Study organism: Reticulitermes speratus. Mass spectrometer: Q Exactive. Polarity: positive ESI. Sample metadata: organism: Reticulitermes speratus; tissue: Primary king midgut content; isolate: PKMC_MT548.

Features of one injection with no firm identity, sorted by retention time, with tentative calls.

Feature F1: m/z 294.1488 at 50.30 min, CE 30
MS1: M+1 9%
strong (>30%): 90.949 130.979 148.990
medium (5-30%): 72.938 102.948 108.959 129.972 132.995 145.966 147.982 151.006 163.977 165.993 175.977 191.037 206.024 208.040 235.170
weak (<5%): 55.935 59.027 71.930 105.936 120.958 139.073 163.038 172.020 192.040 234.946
Reads as iron adduct ion (FeC12H30O4+).

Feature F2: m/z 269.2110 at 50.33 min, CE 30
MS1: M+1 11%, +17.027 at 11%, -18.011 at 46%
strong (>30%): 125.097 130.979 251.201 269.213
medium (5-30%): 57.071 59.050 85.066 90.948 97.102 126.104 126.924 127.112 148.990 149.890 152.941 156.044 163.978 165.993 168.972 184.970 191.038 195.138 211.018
Tentatively 2,2,4-Trimethyl-1,3-pentadienol diisobutyrate, CC(C)C(=O)OCC(C)(C)C(OC(=O)C(C)C)C(C)C (C16H30O4, [M+H-H2O]+). Another ion of the same compound would help confirm this.
Peak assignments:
- 269.213 precursor
- 251.201 C16H27O2+
- 195.138 C12H19O2+
- 127.112 C8H15O+
- 125.097 C8H13O+
- 97.102 C7H13+
- 85.066 C5H9O+
- 59.050 C3H7O+
- 57.071 C4H9+

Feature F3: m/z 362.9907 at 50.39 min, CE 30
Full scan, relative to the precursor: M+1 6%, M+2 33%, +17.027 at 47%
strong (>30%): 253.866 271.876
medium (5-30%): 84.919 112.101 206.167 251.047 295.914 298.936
Likely inorganic or metal-containing ion.

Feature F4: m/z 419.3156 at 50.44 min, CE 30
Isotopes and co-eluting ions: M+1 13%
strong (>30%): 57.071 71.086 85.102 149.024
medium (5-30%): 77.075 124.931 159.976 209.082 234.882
Ion C26H43O4+, likely [M+H]+ of C26H42O4; structure open. Class: Benzene and substituted derivatives.
Peak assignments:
- 209.082 C11H13O4+
- 149.024 C8H5O3+
- 85.102 C6H13+
- 71.086 C5H11+
- 57.071 C4H9+
Possible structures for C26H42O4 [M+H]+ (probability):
- Diisononyl phthalate, CC(C)CCCCCCOC(=O)c1ccccc1C(=O)OCCCCCCC(C)C 0.30
- Bis(3,5,5-trimethylhexyl) phthalate, CC(CCOC(=O)c1ccccc1C(=O)OCCC(C)CC(C)(C)C)CC(C)(C)C 0.05
- bis(2,4-dimethylheptyl) benzene-1,2-dicarboxylate, CCCC(C)CC(C)COC(=O)c1ccccc1C(=O)OCC(C)CC(C)CCC 0.03
- other 0.62

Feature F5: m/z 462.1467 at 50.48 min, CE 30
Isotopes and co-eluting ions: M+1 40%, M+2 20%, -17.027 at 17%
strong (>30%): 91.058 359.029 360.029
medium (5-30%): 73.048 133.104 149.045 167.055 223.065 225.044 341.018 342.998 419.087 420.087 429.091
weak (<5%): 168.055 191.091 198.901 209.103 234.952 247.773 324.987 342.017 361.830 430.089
Likely siloxane background ion.

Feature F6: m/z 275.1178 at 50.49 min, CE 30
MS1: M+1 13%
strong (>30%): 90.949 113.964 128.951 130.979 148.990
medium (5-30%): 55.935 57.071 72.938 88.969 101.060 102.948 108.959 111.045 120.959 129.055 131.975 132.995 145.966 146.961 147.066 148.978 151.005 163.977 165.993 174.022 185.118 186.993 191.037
Reads as iron adduct ion (FeC11H25NO3+).

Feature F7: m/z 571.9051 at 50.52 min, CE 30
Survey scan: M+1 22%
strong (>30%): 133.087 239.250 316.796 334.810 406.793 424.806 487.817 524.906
Likely inorganic or metal-containing ion.

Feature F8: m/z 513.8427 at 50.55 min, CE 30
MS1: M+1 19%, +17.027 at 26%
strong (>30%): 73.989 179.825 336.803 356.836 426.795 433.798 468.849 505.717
Likely inorganic or metal-containing ion.

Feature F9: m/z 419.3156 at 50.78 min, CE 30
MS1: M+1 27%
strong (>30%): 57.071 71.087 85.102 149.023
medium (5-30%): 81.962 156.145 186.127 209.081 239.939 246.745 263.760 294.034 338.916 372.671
Ion C26H43O4+, likely [M+H]+ of C26H42O4; structure open. Class: Benzene and substituted derivatives.
Peak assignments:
- 209.081 C11H13O4+
- 149.023 C8H5O3+
- 85.102 C6H13+
- 71.087 C5H11+
- 57.071 C4H9+
Possible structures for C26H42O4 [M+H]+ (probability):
- Diisononyl phthalate, CC(C)CCCCCCOC(=O)c1ccccc1C(=O)OCCCCCCC(C)C 0.30
- Bis(3,5,5-trimethylhexyl) phthalate, CC(CCOC(=O)c1ccccc1C(=O)OCCC(C)CC(C)(C)C)CC(C)(C)C 0.05
- bis(2,4-dimethylheptyl) benzene-1,2-dicarboxylate, CCCC(C)CC(C)COC(=O)c1ccccc1C(=O)OCC(C)CC(C)CCC 0.03
- other 0.62

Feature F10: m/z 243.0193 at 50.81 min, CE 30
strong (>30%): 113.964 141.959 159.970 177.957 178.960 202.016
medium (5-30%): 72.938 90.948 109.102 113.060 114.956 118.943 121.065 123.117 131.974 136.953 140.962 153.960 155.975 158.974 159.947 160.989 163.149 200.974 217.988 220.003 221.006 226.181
Likely inorganic or metal-containing ion.

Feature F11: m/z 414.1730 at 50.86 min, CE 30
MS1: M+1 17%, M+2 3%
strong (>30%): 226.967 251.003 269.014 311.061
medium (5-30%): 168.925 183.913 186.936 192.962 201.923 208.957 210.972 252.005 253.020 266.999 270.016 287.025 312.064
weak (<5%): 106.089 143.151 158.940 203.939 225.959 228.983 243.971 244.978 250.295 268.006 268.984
Reads as iron adduct ion (FeC16H38O6S+).

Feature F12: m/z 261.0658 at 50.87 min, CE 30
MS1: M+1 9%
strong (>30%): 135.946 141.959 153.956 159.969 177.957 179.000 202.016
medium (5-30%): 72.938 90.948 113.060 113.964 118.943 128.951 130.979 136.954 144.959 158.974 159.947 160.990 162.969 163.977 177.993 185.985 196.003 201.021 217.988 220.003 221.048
Reads as iron adduct ion (FeC9H19NO4+).

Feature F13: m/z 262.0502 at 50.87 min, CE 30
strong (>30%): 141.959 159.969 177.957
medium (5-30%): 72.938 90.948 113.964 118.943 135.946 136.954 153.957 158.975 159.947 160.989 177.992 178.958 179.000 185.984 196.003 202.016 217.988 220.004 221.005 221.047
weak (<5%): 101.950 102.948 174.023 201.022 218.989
Likely inorganic or metal-containing ion.

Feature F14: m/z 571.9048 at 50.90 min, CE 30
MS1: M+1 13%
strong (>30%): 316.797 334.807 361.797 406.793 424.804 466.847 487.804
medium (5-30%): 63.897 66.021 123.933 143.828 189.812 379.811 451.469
Likely inorganic or metal-containing ion.

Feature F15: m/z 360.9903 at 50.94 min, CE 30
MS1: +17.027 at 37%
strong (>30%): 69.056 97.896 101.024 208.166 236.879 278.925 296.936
Likely inorganic or metal-containing ion.

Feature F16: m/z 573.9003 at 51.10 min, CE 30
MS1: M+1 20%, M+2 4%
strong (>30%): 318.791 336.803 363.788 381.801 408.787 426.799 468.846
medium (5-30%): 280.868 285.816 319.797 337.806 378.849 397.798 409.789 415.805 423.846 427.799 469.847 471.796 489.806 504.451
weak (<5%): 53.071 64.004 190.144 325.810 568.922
Likely inorganic or metal-containing ion.

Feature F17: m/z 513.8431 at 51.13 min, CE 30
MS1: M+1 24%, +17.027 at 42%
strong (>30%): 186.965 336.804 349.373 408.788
Likely inorganic or metal-containing ion.

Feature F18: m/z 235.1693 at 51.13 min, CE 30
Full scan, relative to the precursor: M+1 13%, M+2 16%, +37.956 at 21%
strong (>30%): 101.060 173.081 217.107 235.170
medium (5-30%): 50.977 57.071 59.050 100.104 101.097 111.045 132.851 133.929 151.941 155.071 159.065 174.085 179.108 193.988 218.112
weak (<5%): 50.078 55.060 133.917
Best ion formula, uncertain: C15H23O2+. This spectrum alone may not be enough to confirm it. Much of the strong signal is not assigned to this ion.

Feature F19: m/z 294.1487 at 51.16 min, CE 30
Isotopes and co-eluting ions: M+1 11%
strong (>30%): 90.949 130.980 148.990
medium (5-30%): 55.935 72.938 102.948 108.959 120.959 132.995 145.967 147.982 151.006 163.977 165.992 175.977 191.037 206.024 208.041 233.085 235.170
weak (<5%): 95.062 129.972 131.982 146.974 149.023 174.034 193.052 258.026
Reads as iron adduct ion (FeC12H30O4+).
